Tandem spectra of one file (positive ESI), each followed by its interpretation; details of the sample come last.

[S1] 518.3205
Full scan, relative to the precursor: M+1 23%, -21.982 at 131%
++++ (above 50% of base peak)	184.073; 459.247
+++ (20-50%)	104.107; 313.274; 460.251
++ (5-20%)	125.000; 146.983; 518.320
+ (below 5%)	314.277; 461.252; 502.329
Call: A weak lead: LPC 16:0, C24H50NO7P, [M+Na]+. Retention time: 4.0 min. Collision energy 15.
Fragment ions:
- m/z 104.107 C5H14NO+
- m/z 146.983 C2H5NaO4P+
- m/z 313.274 C19H37O3+
- m/z 459.247 C21H41NaO7P+ (C3H9N lost)
- m/z 518.320 precursor

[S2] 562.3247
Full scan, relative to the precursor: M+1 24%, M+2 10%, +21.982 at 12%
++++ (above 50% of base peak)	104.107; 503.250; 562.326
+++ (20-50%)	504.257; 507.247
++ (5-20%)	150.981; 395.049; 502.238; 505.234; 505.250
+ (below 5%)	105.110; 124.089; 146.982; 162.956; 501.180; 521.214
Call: Tentative composition C26H54KNO7P+. A better scan would help confirm this. Retention time: 4.1 min. Collision energy 15.

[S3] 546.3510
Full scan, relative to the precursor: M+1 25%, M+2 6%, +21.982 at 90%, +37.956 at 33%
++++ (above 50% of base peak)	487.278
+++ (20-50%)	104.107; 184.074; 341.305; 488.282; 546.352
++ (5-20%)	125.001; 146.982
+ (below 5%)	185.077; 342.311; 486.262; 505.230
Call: The ion is C28H53NO7P+. A better scan would help confirm this. Retention time: 4.1 min. Collision energy 15.

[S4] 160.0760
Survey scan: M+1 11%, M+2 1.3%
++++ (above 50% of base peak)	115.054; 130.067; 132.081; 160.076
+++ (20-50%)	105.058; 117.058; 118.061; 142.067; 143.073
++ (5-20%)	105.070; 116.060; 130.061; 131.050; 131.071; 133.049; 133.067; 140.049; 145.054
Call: Likely formula C10H9NO ([M+H]+, ion C10H10NO+). Retention time: 5.2 min. Collision energy 15.
Fragment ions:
- m/z 105.058 C7H7N+•
- m/z 105.070 C8H9+ (C2HNO lost)
- m/z 115.054 C9H7+ (CH3NO lost)
- m/z 117.058 C8H7N+•
- m/z 131.050 C9H7O+ (CH3N lost)
- m/z 132.081 C9H10N+ (CO lost)
- m/z 143.073 C10H9N+•
- m/z 160.076 precursor

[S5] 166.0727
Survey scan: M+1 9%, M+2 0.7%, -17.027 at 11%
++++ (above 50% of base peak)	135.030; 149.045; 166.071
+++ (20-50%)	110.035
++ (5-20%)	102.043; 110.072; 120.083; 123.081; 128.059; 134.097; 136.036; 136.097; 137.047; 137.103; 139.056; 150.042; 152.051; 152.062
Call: Likely formula C6H7N5O ([M+H]+, ion C6H8N5O+). A better scan would help confirm this. Retention time: 5.1 min. Collision energy 15.
Chance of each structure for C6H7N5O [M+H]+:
- 1-Methylguanine, Cn1c(N)nc2nc[nH]c2c1=O (0.23)
- Cn1c(=O)[nH]c2[nH]cnc2c1=N (0.11)
- 6-(aminomethyl)-1,7-dihydropurin-2-one, NCc1[nH]c(=O)nc2nc[nH]c12 (0.09)
- O6-MeG, COc1nc(N)nc2nc[nH]c12 (0.06)
- something else (0.51)
Fragment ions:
- m/z 110.035 C4H4N3O+ (C2H4N2 lost)
- m/z 110.072 C5H8N3+ (CN2O lost)
- m/z 135.030 C5H3N4O+ (CH5N lost)
- m/z 137.047 C5H5N4O+ (CH3N lost)
- m/z 149.045 C6H5N4O+ (NH3 lost)
- m/z 150.042 C5H4N5O+ (CH4 lost)

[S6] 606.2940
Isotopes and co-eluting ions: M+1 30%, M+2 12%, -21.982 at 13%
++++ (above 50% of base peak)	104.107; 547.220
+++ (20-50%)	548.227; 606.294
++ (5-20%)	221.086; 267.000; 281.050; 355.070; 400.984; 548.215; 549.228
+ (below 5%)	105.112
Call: The ion is C30H50KNO7P+. Another ion of the same compound would help confirm this. Retention time: 4.0 min. Collision energy 15.

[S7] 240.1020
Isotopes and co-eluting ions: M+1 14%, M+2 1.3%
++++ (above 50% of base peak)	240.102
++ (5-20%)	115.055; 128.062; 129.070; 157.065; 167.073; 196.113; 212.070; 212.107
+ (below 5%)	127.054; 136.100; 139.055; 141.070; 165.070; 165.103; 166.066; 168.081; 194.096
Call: Reads as calcium adduct ion (CaC9H18N3O2+). Retention time: 5.1 min. Collision energy 15.

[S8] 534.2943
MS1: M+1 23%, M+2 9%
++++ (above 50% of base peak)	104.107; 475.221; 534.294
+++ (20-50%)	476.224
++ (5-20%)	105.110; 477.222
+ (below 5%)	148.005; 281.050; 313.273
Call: Likely the lipid LPC 16:0 (C24H50NO7P, [M+K]+). Retention time: 4.0 min. Collision energy 15.
Fragment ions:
- m/z 104.107 C5H14NO+
- m/z 475.221 C21H41KO7P+ (C3H9N lost)
- m/z 534.294 precursor

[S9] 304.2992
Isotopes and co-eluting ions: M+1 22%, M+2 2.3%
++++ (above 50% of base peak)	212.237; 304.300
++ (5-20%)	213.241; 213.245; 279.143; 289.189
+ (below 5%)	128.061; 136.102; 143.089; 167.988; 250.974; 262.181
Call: The ion is C21H38N+. Retention time: 3.9 min. Collision energy 15.

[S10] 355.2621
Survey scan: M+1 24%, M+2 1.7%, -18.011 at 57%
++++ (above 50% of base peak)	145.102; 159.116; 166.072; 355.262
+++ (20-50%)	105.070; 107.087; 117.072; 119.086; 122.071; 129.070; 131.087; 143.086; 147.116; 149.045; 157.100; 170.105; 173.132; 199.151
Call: By mass alone: 173.132 C13H17+, 159.116 C12H15+, 145.102 C11H13+, 143.086 C11H11+, 129.070 C10H9+, 122.071 C6H8N3+, 119.086 C9H11+, 105.070 C8H9+. Retention time: 5.1 min. Collision energy 15.

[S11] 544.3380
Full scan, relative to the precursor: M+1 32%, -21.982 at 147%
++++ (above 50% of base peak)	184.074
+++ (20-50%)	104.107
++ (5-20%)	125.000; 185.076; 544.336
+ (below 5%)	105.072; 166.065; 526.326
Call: Likely the lipid LPC 20:4 (C28H50NO7P, [M+H]+). Retention time: 5.2 min. Collision energy 15.
Fragment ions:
- m/z 104.107 C5H14NO+
- m/z 125.000 C2H6O4P+
- m/z 184.074 C5H15NO4P+
- m/z 544.336 precursor

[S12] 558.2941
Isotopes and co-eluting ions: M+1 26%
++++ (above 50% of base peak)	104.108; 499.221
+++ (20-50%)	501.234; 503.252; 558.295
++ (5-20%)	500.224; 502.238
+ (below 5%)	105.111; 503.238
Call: Tentative composition C26H50KNO7P+. Another ion of the same compound would help confirm this. Retention time: 4.1 min. Collision energy 15.

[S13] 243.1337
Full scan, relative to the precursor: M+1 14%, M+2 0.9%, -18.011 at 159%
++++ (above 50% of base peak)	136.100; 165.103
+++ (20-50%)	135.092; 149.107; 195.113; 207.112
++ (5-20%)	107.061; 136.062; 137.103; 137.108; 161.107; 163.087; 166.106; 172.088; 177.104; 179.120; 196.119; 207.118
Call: Tentative composition C11H19N2O4+. Another ion of the same compound would help confirm this. Retention time: 5.3 min. Collision energy 15.
Fragment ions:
- m/z 107.061 C6H7N2+ (C5H12O4 lost)
- m/z 135.092 C8H11N2+ (C3H8O4 lost)
- m/z 136.100 C8H12N2+•
- m/z 137.108 C8H13N2+ (C3H6O4 lost)
- m/z 149.107 C9H13N2+ (C2H6O4 lost)
- m/z 161.107 C10H13N2+ (CH6O4 lost)
- m/z 163.087 C9H11N2O+ (C2H8O3 lost)
- m/z 165.103 C9H13N2O+ (C2H6O3 lost)
- m/z 195.113 C10H15N2O2+ (CH4O2 lost)

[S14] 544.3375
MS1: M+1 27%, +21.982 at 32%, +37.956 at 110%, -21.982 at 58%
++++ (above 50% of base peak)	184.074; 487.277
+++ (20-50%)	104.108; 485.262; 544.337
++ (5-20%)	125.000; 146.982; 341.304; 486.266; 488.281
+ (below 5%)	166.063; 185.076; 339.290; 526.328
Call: Tentative composition C28H51NO7P+. The call may need more than this one scan. Retention time: 4.3 min. Collision energy 15.
Fragment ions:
- m/z 104.108 C5H14NO+
- m/z 125.000 C2H6O4P+
- m/z 166.063 C5H13NO3P+
- m/z 184.074 C5H15NO4P+
- m/z 339.290 C21H39O3+
- m/z 544.337 precursor

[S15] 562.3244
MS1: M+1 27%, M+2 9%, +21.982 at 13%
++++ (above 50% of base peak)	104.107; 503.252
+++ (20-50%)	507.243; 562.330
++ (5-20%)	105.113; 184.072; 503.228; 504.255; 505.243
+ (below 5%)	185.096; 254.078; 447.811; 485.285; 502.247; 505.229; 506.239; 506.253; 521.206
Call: A weak lead: LPC 18:0, C26H54NO7P, [M+K]+. A better scan would help confirm this. Retention time: 3.5 min. Collision energy 15.
Fragment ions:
- m/z 104.107 C5H14NO+
- m/z 503.252 C23H45KO7P+ (C3H9N lost)
- m/z 562.330 precursor

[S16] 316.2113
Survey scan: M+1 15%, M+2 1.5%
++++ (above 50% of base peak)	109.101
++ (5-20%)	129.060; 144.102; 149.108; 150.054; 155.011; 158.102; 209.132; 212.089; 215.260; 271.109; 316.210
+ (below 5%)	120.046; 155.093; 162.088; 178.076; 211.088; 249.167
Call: Tentative composition C16H30NO5+. A better scan would help confirm this. Retention time: 5.5 min. Collision energy 15.
Chance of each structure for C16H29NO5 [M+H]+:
- COC(=O)CCC(=O)OCCN1C(C)(C)CC(O)CC1(C)C (0.10)
- C=C(CC(=O)OC)OOCCN1C(C)(C)CC(O)CC1(C)C (0.05)
- something else (0.85)
Fragment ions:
- m/z 109.101 C8H13+
- m/z 144.102 C7H14NO2+ (C9H16O3 lost)
- m/z 150.054 C8H8NO2+ (C8H22O3 lost)
- m/z 316.210 precursor

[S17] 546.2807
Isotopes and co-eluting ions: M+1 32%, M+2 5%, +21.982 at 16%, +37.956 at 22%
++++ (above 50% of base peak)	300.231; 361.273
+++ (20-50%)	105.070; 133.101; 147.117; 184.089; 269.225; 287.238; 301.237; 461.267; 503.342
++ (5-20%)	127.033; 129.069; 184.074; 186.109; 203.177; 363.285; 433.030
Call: Tentative composition C26H45NO9P+. Retention time: 5.5 min. Collision energy 15.
Fragment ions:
- m/z 105.070 C8H9+
- m/z 129.069 C10H9+
- m/z 147.117 C11H15+
- m/z 184.074 C5H15NO4P+
- m/z 287.238 C20H31O+
- m/z 361.273 C23H37O3+ (C3H8NO6P lost)
- m/z 461.267 C23H42O7P+ (C3H3NO2 lost)

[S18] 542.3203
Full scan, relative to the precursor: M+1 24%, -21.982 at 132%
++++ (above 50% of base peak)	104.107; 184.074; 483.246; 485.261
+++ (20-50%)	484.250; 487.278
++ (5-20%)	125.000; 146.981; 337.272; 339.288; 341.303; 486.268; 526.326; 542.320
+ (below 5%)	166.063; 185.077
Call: The ion is C26H50NNaO7P+. Retention time: 4.1 min. Collision energy 15.

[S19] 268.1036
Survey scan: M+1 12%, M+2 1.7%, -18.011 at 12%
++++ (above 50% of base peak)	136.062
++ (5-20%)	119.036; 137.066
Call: [M+H]+ of C10H13N5O4; best candidate, uncertain: Adenosine, Nc1ncnc2c1ncn2C1OC(CO)C(O)C1O. Retention time: 3.8 min. Collision energy 15.
Chance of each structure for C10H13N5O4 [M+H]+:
- Adenosine, Nc1ncnc2c1ncn2C1OC(CO)C(O)C1O (0.56)
- something else (0.44)
Fragment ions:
- m/z 119.036 C5H3N4+ (C5H11NO4 lost)
- m/z 136.062 C5H6N5+ (C5H8O4 lost)

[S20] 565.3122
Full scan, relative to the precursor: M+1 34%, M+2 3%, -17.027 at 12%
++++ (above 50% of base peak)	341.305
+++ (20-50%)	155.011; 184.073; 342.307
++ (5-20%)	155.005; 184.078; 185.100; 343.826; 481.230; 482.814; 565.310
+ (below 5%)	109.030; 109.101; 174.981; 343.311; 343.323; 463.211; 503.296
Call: A weak lead: LPI 18:0, C27H53O12P, [M+H-2H2O]+. Retention time: 5.5 min. Collision energy 15.
Fragment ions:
- m/z 109.101 C8H13+
- m/z 155.011 C3H8O5P+
- m/z 184.073 C9H12O4+•
- m/z 341.305 C21H41O3+
- m/z 343.323 C21H43O3+
- m/z 463.211 C21H36O9P+ (C6H14O lost)
- m/z 565.310 precursor

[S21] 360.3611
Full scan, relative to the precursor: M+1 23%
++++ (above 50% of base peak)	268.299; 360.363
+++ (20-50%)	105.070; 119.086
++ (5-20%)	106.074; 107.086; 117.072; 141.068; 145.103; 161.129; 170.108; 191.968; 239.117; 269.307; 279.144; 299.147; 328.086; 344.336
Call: Tentative composition C25H46N+. Retention time: 5.3 min. Collision energy 15.

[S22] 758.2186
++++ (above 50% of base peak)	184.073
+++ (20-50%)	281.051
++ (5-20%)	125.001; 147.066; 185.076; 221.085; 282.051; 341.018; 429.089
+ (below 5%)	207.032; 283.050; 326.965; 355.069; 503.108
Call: Reads as siloxane background ion. A better scan would help confirm this. The spectrum may be mixed. Retention time: 3.6 min. Collision energy 15.

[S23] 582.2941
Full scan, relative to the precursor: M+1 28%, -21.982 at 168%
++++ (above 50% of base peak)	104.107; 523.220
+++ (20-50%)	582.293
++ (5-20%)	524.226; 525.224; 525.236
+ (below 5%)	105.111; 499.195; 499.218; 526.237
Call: Tentative composition C28H50KNO7P+. Another ion of the same compound would help confirm this. Retention time: 4.1 min. Collision energy 15.

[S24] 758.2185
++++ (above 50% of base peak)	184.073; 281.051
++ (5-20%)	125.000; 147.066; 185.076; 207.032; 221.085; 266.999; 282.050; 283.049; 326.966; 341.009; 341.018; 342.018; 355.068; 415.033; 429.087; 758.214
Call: Reads as siloxane background ion. A better scan would help confirm this. The spectrum may be mixed. Retention time: 5.2 min. Collision energy 15.

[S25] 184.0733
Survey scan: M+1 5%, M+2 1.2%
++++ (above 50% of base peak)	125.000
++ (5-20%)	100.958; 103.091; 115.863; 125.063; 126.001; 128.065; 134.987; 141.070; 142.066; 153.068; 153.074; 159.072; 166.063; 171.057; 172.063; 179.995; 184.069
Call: Tentative composition C5H15NO4P+. May be an in-source fragment. Retention time: 3.6 min. Collision energy 15.
Fragment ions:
- m/z 125.000 C2H6O4P+ (C3H9N lost)
- m/z 166.063 C5H13NO3P+ (H2O lost)

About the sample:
Mass spectrometer: Waters SYNAPT G2-S
